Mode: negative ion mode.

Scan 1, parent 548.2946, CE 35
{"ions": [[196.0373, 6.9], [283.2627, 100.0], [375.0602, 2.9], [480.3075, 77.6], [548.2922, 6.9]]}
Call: Tentatively the lipid LPE 18:0 (C23H48NO7P, [M-H+HCOONa]-). This ion alone may not settle the call. Confidence 0.69. Eluted at 2.8 min.
Peaks: 548.2922: C24H48NNaO9P- precursor | 283.2627: C18H35O2-

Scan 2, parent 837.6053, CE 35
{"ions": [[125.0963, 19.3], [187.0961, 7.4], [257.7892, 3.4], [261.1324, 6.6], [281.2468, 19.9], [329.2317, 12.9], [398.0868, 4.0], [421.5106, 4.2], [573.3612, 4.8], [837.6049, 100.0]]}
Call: Ion C48H85O11-, likely [M-H]- of C48H86O11; structure open. Confidence 0.77. Eluted at 2.8 min.
Peaks: 837.6049: C48H85O11- precursor | 573.3612: C30H53O10- | 329.2317: C18H33O5- | 281.2468: C18H33O2- | 261.1324: C12H21O6- | 187.0961: C9H15O4- | 125.0963: C8H13O-

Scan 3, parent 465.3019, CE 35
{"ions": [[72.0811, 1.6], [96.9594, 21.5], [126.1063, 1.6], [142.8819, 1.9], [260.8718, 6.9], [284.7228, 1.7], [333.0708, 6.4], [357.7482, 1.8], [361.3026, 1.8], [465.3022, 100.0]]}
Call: Tentatively cholesterol sulfate, CC(C)CCCC(C)C1CCC2C3CC=C4CC(OS(=O)(=O)O)CCC4(C)C3CCC12C or a related isomer (C27H46O4S, [M-H]-). Confidence 0.60. Eluted at 2.9 min.
Ranked candidates for C27H46O4S [M-H]-: cholesterol sulfate, CC(C)CCCC(C)C1CCC2C3CC=C4CC(OS(=O)(=O)O)CCC4(C)C3CCC12C (0.28) | CC(CCC(C)(C)C)C1CCC2C3CC=C4CC(OS(=O)(=O)O)CCC4(C)C3CCC12C (0.03) | not listed (0.69)
Peaks: 465.3022: C27H45O4S- precursor | 96.9594: HO4S-

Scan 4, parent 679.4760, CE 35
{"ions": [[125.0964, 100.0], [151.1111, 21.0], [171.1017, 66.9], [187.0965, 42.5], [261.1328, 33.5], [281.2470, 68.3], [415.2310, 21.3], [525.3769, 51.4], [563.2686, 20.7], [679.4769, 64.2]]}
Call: Tentative composition C39H67O9-. Eluted at 2.9 min.
Peaks: 679.4769: C39H67O9- precursor | 525.3769: C30H53O7- | 415.2310: C21H35O8- | 281.2470: C18H33O2- | 261.1328: C12H21O6- | 187.0965: C9H15O4- | 171.1017: C9H15O3- | 151.1111: C10H15O- | 125.0964: C8H13O-

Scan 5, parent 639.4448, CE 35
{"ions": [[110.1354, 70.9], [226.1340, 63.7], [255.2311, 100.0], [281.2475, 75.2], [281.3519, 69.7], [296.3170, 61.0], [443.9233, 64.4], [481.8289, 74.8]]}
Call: Composition C36H63O9-; not identified further. This scan alone may not settle the call. Some main peaks are unassigned, so the spectrum may be mixed. Eluted at 2.9 min.

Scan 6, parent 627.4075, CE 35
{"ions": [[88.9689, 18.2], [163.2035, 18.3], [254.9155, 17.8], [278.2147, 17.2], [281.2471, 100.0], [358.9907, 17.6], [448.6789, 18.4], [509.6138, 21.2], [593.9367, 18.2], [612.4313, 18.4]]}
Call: Composition C34H59O10-; not identified further. This scan alone may not settle the call. Some main peaks are unassigned, so the spectrum may be mixed. Eluted at 2.9 min.

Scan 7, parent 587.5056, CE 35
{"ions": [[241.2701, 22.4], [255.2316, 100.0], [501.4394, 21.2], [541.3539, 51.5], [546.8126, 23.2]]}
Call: Tentative composition C38H67O4-. This scan alone may not settle the call. Some main peaks are unassigned, so the spectrum may be mixed. The spectrum may be mixed. Eluted at 2.9 min.

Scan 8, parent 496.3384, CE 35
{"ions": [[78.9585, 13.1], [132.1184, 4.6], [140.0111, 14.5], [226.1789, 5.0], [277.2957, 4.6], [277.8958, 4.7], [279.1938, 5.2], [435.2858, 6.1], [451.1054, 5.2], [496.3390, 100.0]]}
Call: Ion C24H51NO7P-, likely [M-H]- of C24H52NO7P; structure open. Likely class: Glycerophospholipids. This scan alone may not settle the call. Confidence 0.81. Eluted at 2.9 min.
Ranked candidates for C24H52NO7P [M-H]-: 1-(2-methoxy-octadecanyl)-glycero-3-phosphoethanolamine, CCCCCCCCCCCCCCCCC(COCC(O)COP(=O)(O)OCCN)OC (0.40) | not listed (0.60)
Peaks: 496.3390: C24H51NO7P- precursor | 435.2858: C22H44O6P- (loss of C2H7NO) | 226.1789: C13H24NO2- | 140.0111: C2H7NO4P- | 78.9585: O3P-

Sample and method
Organism or sample type: Homo sapiens
Mass spectrometer: Obitrap ID-X Tribrid
Study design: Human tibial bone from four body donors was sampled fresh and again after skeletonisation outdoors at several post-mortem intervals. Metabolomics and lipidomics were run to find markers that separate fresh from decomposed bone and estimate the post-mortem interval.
Decomposition stage: Fresh
Method: HILIC, negative ESI, metabolomics
Material: tibial bone
Clinical group: deceased body donor
Time: 2-10 days (fresh, pre-placement)
Dataset: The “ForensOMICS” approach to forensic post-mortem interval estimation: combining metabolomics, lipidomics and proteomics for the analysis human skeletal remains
